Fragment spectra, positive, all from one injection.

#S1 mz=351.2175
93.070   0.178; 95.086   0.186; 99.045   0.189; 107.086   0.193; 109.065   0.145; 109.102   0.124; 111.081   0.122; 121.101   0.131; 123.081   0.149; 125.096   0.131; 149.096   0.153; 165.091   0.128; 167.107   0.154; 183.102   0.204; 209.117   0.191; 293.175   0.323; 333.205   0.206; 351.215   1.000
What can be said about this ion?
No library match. Ranked ion formulas (unconfirmed): C20H31O5+ 0.86. Under C20H31O5+: assigned ions: 333.205 C20H29O4+, 293.175 C17H25O4+, 209.117 C12H17O3+, 183.102 C10H15O3+, 167.107 C10H15O2+, 165.091 C10H13O2+, 149.096 C10H13O+, 125.096 C8H13O+, 123.081 C8H11O+, 121.101 C9H13+, 111.081 C7H11O+, 109.102 C8H13+, 109.065 C7H9O+, 107.086 C8H11+, 99.045 C5H7O2+, 95.086 C7H11+, 93.070 C7H9+. RT = 3.5 min

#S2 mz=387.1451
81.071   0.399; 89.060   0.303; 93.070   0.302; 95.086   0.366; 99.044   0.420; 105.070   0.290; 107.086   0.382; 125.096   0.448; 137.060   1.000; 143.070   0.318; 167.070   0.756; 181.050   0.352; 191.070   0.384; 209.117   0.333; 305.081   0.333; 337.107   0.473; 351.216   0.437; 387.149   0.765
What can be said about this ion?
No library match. Ranked ion formulas (unconfirmed): C21H23O7+ 0.23. Fragments with one fitting formula: 125.096 C8H13O+, 107.086 C8H11+, 105.070 C8H9+, 99.044 C5H7O2+, 95.086 C7H11+, 93.070 C7H9+, 89.060 C4H9O2+, 81.071 C6H9+. Possible markers: 89.060 (polyethylene glycol unit). RT = 3.6 min

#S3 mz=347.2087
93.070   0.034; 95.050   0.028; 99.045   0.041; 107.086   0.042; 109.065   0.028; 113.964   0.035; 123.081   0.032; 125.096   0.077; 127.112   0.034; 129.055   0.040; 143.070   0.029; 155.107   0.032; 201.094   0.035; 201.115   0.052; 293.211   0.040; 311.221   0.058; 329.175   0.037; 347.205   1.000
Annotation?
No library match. No formula scored well. Fragments with one fitting formula: 129.055 C6H9O3+, 127.112 C8H15O+, 125.096 C8H13O+, 123.081 C8H11O+, 109.065 C7H9O+, 107.086 C8H11+, 99.045 C5H7O2+, 95.050 C6H7O+, 93.070 C7H9+. RT = 3.4 min

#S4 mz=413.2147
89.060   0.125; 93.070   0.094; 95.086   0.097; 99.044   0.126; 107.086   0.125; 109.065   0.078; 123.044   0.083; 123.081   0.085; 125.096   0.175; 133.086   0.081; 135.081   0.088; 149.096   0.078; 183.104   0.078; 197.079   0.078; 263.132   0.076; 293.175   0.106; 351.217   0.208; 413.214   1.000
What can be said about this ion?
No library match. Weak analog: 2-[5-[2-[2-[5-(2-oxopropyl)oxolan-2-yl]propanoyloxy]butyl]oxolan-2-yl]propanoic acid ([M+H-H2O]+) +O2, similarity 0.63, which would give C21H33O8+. No formula scored well. Fragments with one fitting formula: 149.096 C10H13O+, 135.081 C9H11O+, 125.096 C8H13O+, 123.081 C8H11O+, 123.044 C7H7O2+, 109.065 C7H9O+, 107.086 C8H11+, 99.044 C5H7O2+, 95.086 C7H11+, 93.070 C7H9+, 89.060 C4H9O2+. Possible markers: 89.060 (polyethylene glycol unit). RT = 3.6 min

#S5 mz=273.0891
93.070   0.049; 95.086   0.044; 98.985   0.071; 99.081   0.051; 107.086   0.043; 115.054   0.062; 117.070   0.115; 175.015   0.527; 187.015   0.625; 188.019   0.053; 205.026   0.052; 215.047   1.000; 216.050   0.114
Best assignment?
Best ion formula, uncertain: C12H18O5P+. Confidence 0.78. RT = 3.5 min.
Assigned peaks: 215.047 = C9H12O4P+; 205.026 = C7H10O5P+; 187.015 = C7H8O4P+; 175.015 = C6H8O4P+; 117.070 = C9H9+; 115.054 = C9H7+; 107.086 = C8H11+; 99.081 = C6H11O+; 98.985 = H4O4P+; 95.086 = C7H11+; 93.070 = C7H9+

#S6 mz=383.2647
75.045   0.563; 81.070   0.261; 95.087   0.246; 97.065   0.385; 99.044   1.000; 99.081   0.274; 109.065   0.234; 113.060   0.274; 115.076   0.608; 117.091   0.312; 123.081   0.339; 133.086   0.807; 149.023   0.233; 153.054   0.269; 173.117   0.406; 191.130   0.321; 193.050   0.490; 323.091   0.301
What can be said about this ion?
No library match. Ranked ion formulas (unconfirmed): C19H35N4O4+ 0.33. Fragments with one fitting formula: 173.117 C9H17O3+, 123.081 C8H11O+, 117.091 C6H13O2+, 115.076 C6H11O2+, 113.060 C6H9O2+, 109.065 C7H9O+, 99.081 C6H11O+, 99.044 C5H7O2+, 97.065 C6H9O+, 81.070 C6H9+, 75.045 C3H7O2+. RT = 3.6 min

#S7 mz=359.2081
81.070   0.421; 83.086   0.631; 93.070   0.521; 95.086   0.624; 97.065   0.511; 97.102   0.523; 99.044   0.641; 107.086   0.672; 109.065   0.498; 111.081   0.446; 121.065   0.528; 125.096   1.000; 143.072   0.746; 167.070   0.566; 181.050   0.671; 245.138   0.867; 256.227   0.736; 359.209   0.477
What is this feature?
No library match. No formula scored well. Fragments with one fitting formula: 125.096 C8H13O+, 121.065 C8H9O+, 111.081 C7H11O+, 109.065 C7H9O+, 107.086 C8H11+, 99.044 C5H7O2+, 97.102 C7H13+, 97.065 C6H9O+, 95.086 C7H11+, 93.070 C7H9+, 83.086 C6H11+, 81.070 C6H9+. RT = 3.4 min

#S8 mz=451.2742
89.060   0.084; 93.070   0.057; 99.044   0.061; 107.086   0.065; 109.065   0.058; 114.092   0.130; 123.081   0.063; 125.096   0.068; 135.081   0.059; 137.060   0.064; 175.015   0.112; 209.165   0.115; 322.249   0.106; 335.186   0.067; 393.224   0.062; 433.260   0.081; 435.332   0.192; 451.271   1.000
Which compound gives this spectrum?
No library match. No formula scored well. Fragments with one fitting formula: 135.081 C9H11O+, 125.096 C8H13O+, 123.081 C8H11O+, 114.092 C6H12NO+, 109.065 C7H9O+, 107.086 C8H11+, 99.044 C5H7O2+, 93.070 C7H9+, 89.060 C4H9O2+. Possible markers: 89.060 (polyethylene glycol unit). RT = 3.5 min

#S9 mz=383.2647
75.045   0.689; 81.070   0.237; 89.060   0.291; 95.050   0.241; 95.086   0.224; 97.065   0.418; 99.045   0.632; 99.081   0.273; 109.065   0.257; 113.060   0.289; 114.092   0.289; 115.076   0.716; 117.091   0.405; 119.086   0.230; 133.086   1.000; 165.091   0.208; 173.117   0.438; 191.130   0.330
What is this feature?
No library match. Ranked ion formulas (unconfirmed): C19H35N4O4+ 0.43. Fragments with one fitting formula: 173.117 C9H17O3+, 119.086 C9H11+, 117.091 C6H13O2+, 115.076 C6H11O2+, 114.092 C6H12NO+, 113.060 C6H9O2+, 109.065 C7H9O+, 99.081 C6H11O+, 99.045 C5H7O2+, 97.065 C6H9O+, 95.086 C7H11+, 95.050 C6H7O+, 89.060 C4H9O2+, 81.070 C6H9+, 75.045 C3H7O2+. Possible markers: 89.060 (polyethylene glycol unit). RT = 3.5 min

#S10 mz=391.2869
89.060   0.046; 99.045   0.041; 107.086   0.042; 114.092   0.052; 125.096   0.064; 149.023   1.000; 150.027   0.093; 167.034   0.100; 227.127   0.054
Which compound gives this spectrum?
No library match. Ranked ion formulas (unconfirmed): C21H43O4S+ 0.18. Fragments with one fitting formula: 125.096 C8H13O+, 114.092 C6H12NO+. RT = 3.4 min

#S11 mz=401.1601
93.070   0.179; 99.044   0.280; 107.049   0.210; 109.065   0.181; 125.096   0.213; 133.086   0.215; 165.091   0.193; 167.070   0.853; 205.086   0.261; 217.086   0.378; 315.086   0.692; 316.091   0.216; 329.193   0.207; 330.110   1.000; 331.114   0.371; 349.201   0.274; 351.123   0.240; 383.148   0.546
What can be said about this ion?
Composition C22H25O7+; not identified further. This scan alone may not settle the call. Confidence 0.98. RT = 3.4 min.
Assigned peaks: 383.148 = C22H23O6+; 351.123 = C21H19O5+; 330.110 = C18H18O6+•; 315.086 = C17H15O6+; 217.086 = C13H13O3+; 205.086 = C12H13O3+; 167.070 = C9H11O3+; 165.091 = C10H13O2+; 125.096 = C8H13O+; 109.065 = C7H9O+; 107.049 = C7H7O+; 99.044 = C5H7O2+; 93.070 = C7H9+

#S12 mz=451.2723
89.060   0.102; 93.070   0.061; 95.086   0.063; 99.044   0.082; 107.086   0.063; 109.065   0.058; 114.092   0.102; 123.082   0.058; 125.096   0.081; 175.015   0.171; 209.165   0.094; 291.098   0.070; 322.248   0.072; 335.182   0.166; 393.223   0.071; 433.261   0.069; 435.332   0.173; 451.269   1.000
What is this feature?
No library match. No formula scored well. Mass differences fit H2O to 433.261. Fragments with one fitting formula: 125.096 C8H13O+, 114.092 C6H12NO+, 109.065 C7H9O+, 107.086 C8H11+, 99.044 C5H7O2+, 95.086 C7H11+, 93.070 C7H9+, 89.060 C4H9O2+. Possible markers: 89.060 (polyethylene glycol unit). RT = 3.6 min

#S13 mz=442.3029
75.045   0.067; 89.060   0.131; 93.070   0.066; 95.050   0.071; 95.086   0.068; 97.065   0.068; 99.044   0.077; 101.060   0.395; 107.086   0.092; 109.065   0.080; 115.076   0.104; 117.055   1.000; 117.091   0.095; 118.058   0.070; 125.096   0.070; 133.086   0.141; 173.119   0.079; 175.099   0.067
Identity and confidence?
Ion C20H44NO9+, likely [M+NH4]+ of C20H40O9; structure open. This scan alone may not settle the call. Confidence 0.81. RT = 3.4 min.
Assigned peaks: 125.096 = C8H13O+; 117.091 = C6H13O2+; 117.055 = C5H9O3+; 115.076 = C6H11O2+; 109.065 = C7H9O+; 107.086 = C8H11+; 101.060 = C5H9O2+; 99.044 = C5H7O2+; 97.065 = C6H9O+; 95.086 = C7H11+; 95.050 = C6H7O+; 93.070 = C7H9+; 89.060 = C4H9O2+; 75.045 = C3H7O2+

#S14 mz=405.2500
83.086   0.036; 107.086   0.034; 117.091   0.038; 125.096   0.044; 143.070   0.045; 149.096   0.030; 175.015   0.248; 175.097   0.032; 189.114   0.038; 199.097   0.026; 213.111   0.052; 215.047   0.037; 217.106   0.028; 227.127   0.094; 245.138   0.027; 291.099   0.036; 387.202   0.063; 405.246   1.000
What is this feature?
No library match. No formula scored well. Fragments with one fitting formula: 143.070 C7H11O3+, 125.096 C8H13O+, 117.091 C6H13O2+, 107.086 C8H11+, 83.086 C6H11+. RT = 3.6 min

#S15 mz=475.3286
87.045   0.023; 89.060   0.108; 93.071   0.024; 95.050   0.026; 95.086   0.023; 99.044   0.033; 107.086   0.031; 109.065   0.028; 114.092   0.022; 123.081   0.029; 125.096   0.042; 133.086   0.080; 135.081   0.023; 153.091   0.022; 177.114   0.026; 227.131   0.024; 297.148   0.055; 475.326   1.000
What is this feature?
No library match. No formula scored well. Fragments with one fitting formula: 135.081 C9H11O+, 125.096 C8H13O+, 123.081 C8H11O+, 114.092 C6H12NO+, 109.065 C7H9O+, 107.086 C8H11+, 99.044 C5H7O2+, 95.086 C7H11+, 95.050 C6H7O+, 93.071 C7H9+, 89.060 C4H9O2+, 87.045 C4H7O2+. Possible markers: 89.060 (polyethylene glycol unit). RT = 3.4 min

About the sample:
Listed for the study as a whole: Homo sapiens, environmental samples
Instrument: Orbitrap (Q-Exactive)
Study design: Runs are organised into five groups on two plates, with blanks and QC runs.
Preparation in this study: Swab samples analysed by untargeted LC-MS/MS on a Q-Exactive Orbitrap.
Sample: material: swab
Repository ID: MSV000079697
